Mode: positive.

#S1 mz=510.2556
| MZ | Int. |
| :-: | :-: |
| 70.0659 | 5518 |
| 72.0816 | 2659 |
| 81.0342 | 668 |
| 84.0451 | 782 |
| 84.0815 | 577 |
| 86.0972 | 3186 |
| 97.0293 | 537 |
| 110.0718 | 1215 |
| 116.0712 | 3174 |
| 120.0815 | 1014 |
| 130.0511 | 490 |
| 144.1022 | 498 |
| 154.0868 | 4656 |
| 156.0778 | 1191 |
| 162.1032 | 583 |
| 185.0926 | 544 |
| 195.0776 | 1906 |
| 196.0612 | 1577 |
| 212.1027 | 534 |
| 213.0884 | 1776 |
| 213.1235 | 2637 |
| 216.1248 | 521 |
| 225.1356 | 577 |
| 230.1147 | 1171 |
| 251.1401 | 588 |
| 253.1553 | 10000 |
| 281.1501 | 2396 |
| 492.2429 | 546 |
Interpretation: Small ions: 154.0868 C8H12NO2+, 116.0712 C5H10NO2+, 86.0972 C5H12N+, 72.0816 C4H10N+, 70.0659 C4H8N+. Often a marker: 86.0972 (leucine or isoleucine immonium), 70.0659 (proline immonium); isomers are possible. Candidate ion formulas, none certain: C23H36N5O8+ (score 0.35, explains 100%). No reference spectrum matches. RT 7.5 min.

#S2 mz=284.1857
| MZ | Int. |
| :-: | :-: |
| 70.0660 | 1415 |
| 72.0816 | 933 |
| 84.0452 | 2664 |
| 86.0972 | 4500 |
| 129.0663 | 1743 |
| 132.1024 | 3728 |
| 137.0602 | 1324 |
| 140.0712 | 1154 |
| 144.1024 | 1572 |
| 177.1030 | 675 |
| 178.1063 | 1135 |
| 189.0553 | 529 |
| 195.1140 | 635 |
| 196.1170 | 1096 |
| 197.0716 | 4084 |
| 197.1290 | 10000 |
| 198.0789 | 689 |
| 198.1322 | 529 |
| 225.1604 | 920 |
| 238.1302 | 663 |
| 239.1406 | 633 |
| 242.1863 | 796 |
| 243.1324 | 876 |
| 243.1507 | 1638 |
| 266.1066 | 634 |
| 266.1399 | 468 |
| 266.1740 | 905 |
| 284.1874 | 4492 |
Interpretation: Ion formula probably C15H26NO4+. RT 7.5 min.

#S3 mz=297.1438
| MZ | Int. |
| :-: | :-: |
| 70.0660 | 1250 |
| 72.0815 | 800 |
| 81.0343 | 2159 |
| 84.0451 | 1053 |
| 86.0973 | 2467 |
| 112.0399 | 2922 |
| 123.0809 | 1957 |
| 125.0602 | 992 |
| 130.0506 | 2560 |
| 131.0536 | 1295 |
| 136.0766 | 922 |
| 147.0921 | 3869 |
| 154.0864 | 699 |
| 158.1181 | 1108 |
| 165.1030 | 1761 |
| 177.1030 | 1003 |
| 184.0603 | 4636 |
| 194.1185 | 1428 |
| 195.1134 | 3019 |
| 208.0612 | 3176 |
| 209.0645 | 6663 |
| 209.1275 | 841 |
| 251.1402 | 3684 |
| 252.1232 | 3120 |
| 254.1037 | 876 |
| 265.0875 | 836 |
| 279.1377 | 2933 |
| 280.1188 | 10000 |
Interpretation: Precursor loses NH3 to 280.1188, CH3NO to 252.1232, CH2O2 to 251.1402, C5H8O4 to 165.1030. Small ions: 147.0921 C9H11N2+, 130.0506 C5H8NO3+, 112.0399 C5H6NO2+, 86.0973 C5H12N+, 81.0343 C5H5O+. Often a marker: 86.0973 (leucine or isoleucine immonium); isomers are possible. Formula: undetermined. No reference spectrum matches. RT 7.5 min.

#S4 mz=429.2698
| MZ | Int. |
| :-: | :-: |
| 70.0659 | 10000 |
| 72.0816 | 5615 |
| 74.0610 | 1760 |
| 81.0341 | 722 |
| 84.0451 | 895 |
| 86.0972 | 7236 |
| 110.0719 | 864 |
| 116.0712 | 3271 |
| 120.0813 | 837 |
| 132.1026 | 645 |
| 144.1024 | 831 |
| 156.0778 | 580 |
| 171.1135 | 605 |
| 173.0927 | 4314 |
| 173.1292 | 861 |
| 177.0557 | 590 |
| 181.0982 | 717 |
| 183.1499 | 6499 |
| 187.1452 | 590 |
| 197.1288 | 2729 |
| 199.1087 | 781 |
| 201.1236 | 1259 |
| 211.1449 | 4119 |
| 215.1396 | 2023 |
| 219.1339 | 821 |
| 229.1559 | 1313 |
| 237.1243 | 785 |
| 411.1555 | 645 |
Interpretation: Ion formula probably C20H37N4O6+. This ion alone may not settle the call. Estimated probability 0.86. RT 7.5 min.

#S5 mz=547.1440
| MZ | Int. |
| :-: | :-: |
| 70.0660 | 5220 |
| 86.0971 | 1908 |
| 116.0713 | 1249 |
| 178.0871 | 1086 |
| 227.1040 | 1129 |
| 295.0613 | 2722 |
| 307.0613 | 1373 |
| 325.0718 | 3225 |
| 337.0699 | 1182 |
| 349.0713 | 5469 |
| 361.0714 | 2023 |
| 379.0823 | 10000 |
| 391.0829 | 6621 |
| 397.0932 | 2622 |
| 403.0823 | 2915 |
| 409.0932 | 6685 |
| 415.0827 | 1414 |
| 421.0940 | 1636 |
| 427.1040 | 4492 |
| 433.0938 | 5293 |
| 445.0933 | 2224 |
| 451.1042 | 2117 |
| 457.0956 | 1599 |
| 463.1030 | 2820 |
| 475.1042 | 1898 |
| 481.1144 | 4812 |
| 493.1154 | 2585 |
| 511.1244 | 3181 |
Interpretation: Precursor loses 2 H2O to 511.1244, 3 H2O to 493.1154. Small ions: 116.0713 C5H10NO2+, 86.0971 C5H12N+, 70.0660 C4H8N+. Often a marker: 86.0971 (leucine or isoleucine immonium), 70.0660 (proline immonium); isomers are possible. Formula: undetermined. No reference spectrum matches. RT 7.5 min.

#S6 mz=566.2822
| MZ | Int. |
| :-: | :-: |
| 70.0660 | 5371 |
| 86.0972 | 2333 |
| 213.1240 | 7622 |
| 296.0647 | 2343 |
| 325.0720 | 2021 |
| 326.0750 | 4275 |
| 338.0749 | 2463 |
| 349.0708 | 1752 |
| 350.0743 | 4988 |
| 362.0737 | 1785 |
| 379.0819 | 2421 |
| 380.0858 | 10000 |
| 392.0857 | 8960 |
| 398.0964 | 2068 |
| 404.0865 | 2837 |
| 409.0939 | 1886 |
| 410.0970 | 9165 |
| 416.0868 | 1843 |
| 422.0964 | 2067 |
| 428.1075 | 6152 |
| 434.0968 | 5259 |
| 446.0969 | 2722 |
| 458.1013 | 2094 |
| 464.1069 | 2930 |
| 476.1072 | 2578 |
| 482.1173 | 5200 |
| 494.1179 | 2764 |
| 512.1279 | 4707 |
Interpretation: Small ions: 86.0972 C5H12N+, 70.0660 C4H8N+. Often a marker: 86.0972 (leucine or isoleucine immonium), 70.0660 (proline immonium); isomers are possible. Formula: undetermined. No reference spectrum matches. RT 7.5 min.

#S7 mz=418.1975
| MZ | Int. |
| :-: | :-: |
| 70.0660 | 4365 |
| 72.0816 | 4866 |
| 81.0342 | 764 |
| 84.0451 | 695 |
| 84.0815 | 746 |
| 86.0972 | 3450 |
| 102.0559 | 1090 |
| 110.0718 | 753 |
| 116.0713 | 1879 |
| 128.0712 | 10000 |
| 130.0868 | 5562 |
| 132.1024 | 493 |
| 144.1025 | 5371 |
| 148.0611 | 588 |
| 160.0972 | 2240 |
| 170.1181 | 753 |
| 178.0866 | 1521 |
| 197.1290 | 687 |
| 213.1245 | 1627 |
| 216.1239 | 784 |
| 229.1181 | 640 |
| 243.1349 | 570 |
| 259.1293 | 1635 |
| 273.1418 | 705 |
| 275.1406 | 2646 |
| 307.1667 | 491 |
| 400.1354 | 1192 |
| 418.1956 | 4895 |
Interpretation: Ion C21H28N3O6+, likely [M+H]+ of C21H27N3O6; structure open. Estimated probability 0.80. RT 7.5 min.

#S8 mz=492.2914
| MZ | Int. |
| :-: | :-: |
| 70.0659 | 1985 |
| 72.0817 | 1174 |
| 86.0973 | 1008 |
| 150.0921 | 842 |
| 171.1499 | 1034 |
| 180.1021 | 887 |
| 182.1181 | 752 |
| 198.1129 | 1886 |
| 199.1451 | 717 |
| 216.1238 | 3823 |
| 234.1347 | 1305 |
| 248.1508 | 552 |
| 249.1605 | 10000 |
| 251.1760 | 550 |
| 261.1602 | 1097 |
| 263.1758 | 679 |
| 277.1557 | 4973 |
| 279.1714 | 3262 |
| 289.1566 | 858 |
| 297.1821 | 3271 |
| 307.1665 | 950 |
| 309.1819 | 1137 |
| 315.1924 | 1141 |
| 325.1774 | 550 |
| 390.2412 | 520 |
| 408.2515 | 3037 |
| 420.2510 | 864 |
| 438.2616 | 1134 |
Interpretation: Precursor loses 3 H2O to 438.2616. Assigned ions: 408.2515 C21H34N3O5+, 297.1821 C15H25N2O4+, 249.1605 C14H21N2O2+, 216.1238 C10H18NO4+. Ion formula probably C22H42N3O9+. Estimated probability 0.68. RT 7.5 min.

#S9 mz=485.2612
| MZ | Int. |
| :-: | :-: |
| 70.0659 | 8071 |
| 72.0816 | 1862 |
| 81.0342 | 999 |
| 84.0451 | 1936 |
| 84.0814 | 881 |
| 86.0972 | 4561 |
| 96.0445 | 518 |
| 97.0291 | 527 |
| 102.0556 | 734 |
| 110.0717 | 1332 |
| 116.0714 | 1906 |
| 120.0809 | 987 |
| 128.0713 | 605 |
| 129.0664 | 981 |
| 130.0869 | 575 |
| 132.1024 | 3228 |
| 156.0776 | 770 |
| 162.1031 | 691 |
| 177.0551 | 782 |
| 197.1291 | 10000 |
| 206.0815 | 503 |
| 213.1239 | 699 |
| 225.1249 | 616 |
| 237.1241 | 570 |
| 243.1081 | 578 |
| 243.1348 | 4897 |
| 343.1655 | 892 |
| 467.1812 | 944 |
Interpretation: Assigned ions: 243.1348 C11H19N2O4+, 197.1291 C10H17N2O2+, 70.0659 C4H8N+. Ion formula probably C22H37N4O8+. Estimated probability 0.52. RT 7.5 min.

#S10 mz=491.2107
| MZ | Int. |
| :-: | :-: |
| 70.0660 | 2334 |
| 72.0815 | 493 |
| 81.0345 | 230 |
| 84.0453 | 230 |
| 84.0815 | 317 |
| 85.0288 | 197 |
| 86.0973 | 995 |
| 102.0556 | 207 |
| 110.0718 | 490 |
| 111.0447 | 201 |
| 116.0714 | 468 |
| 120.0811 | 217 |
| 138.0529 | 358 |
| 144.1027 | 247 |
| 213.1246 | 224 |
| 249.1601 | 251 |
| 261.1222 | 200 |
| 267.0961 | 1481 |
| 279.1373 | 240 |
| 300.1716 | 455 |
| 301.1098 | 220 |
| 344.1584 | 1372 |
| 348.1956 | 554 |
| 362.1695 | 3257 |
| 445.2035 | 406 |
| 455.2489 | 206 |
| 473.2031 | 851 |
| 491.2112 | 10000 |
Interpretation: Precursor loses H2O to 473.2031, C5H7NO3 to 362.1695. Ion formula probably C21H32N4NaO8+. This ion alone may not settle the call. Estimated probability 0.67. RT 7.5 min.

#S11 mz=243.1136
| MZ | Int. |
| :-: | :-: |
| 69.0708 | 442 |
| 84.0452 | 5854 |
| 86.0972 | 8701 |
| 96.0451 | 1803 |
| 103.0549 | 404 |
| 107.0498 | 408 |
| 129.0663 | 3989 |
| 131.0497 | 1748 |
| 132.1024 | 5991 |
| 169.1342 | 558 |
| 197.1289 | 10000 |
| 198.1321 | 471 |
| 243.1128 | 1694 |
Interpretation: Small ions: 169.1342 C9H17N2O+, 96.0451 C5H6NO+, 86.0972 C5H12N+, 84.0452 C4H6NO+. Often a marker: 86.0972 (leucine or isoleucine immonium), 84.0452 (glutamate or glutamine fragment); isomers are possible. Formula: undetermined. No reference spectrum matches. RT 7.5 min.

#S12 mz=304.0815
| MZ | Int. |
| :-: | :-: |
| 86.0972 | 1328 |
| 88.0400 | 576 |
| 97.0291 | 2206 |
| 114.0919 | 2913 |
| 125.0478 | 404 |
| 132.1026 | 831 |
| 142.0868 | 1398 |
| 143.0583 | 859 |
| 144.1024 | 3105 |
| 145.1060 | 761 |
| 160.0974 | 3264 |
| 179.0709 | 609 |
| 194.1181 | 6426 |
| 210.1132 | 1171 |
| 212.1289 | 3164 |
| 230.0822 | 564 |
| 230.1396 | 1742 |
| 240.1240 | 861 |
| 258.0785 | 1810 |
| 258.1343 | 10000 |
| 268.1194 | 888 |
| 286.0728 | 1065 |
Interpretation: Precursor loses H2O to 286.0728, CH2O2 to 258.0785. Small ions: 160.0974 C7H14NO3+, 144.1024 C7H14NO2+, 142.0868 C7H12NO2+, 114.0919 C6H12NO+, 97.0291 C5H5O2+. Formula: undetermined. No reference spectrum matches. RT 7.5 min.

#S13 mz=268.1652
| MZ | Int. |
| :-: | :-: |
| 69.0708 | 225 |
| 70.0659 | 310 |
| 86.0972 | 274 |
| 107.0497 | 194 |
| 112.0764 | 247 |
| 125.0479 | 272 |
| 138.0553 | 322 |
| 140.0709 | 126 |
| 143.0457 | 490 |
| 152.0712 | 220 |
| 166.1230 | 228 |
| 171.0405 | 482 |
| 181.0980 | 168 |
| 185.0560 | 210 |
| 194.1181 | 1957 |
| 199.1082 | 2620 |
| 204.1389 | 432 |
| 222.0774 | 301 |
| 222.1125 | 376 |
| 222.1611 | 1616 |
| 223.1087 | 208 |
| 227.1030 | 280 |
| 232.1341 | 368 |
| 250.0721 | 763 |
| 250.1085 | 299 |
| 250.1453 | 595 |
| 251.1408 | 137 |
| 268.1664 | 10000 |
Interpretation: Precursor loses CH2O2 to 222.1611. Fragments: 222.1611 C12H20N3O+, 222.1125 C12H16NO3+, 199.1082 C9H15N2O3+, 194.1181 C11H16NO2+, 143.0457 C5H7N2O3+, 138.0553 C7H8NO2+. Ion C13H22N3O3+, likely [M+H]+ of C13H21N3O3; structure open. Estimated probability 0.84. RT 7.5 min.

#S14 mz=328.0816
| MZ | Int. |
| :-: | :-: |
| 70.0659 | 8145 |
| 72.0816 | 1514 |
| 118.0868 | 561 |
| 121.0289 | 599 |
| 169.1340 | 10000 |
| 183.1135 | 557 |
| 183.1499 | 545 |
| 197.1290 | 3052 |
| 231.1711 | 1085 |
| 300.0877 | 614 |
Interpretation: Small ions: 118.0868 C5H12NO2+, 72.0816 C4H10N+, 70.0659 C4H8N+. Often a marker: 70.0659 (proline immonium); isomers are possible. Formula: undetermined. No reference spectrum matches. RT 7.5 min.

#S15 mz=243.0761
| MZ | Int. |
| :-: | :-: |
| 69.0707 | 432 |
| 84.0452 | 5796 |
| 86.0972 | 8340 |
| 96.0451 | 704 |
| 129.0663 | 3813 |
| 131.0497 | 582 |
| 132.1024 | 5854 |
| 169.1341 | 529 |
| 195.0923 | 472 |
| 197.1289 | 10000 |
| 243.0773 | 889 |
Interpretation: Small ions: 132.1024 C6H14NO2+, 129.0663 C5H9N2O2+, 96.0451 C5H6NO+, 86.0972 C5H12N+, 84.0452 C4H6NO+. Often a marker: 86.0972 (leucine or isoleucine immonium), 84.0452 (glutamate or glutamine fragment); isomers are possible. Formula: undetermined. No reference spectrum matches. RT 7.5 min.

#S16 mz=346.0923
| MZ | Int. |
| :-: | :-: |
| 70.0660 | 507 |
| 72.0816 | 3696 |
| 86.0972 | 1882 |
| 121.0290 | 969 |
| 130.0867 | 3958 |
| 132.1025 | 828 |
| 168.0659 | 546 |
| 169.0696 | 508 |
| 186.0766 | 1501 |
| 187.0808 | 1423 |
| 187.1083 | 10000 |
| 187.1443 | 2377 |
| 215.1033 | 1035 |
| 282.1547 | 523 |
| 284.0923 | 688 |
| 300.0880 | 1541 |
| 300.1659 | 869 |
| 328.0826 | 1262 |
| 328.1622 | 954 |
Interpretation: Precursor loses H2O to 328.0826, CH2O2 to 300.0880. Small ions: 168.0659 C8H10NO3+, 132.1025 C6H14NO2+, 130.0867 C6H12NO2+, 86.0972 C5H12N+, 72.0816 C4H10N+. Often a marker: 86.0972 (leucine or isoleucine immonium); isomers are possible. Formula: undetermined. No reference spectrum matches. RT 7.5 min.

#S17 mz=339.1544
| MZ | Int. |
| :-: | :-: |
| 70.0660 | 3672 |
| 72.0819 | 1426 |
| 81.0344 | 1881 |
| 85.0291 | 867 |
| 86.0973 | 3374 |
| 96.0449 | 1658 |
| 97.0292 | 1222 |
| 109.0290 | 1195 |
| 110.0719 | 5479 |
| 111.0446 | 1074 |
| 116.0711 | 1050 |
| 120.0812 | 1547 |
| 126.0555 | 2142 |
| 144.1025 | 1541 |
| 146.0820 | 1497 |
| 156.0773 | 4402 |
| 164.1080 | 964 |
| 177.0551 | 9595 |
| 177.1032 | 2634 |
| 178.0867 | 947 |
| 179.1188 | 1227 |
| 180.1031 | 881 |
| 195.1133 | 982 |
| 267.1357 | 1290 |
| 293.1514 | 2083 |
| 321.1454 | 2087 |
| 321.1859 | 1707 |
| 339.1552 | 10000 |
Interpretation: Precursor loses H2O to 321.1454, CH2O2 to 293.1514, C6H10O5 to 177.1032. Fragments: 177.0551 C10H9O3+, 70.0660 C4H8N+. Ion formula probably C16H23N2O6+. Estimated probability 0.59. RT 7.5 min.

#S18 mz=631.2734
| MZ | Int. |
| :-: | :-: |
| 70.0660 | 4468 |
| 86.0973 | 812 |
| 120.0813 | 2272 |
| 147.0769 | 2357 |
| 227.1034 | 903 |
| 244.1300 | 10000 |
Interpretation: Small ions: 147.0769 C5H11N2O3+, 120.0813 C8H10N+, 86.0973 C5H12N+, 70.0660 C4H8N+. Often a marker: 120.0813 (phenylalanine immonium), 70.0660 (proline immonium); isomers are possible. Formula: undetermined. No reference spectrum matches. RT 7.6 min.

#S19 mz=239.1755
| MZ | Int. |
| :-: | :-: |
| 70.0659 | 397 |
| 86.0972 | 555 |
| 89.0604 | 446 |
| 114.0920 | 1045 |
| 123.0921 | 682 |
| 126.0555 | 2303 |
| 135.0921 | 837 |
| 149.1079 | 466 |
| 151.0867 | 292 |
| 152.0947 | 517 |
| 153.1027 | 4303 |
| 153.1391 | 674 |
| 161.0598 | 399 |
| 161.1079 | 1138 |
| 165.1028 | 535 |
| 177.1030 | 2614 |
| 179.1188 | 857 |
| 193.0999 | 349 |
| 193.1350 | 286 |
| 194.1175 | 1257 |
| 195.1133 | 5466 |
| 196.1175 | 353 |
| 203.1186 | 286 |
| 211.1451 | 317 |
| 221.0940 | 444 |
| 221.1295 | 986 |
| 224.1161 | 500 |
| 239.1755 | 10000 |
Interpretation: Small ions: 153.1027 C8H13N2O+, 135.0921 C8H11N2+, 126.0555 C6H8NO2+, 123.0921 C7H11N2+, 114.0920 C6H12NO+. Candidate ion formulas, none certain: C13H23N2O2+ (score 0.42, explains 80%). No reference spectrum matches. RT 7.6 min.

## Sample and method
Source given for the study: cereal vinegar sediment (food)
Instrument: Q Exactive HF-X
Study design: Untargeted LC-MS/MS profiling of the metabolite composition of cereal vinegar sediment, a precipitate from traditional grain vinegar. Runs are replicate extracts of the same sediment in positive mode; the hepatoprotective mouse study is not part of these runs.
Method: positive mode, HSS T3, Q Exactive HF-X
Extract: 80% methanol
Material: cereal vinegar sediment
Study: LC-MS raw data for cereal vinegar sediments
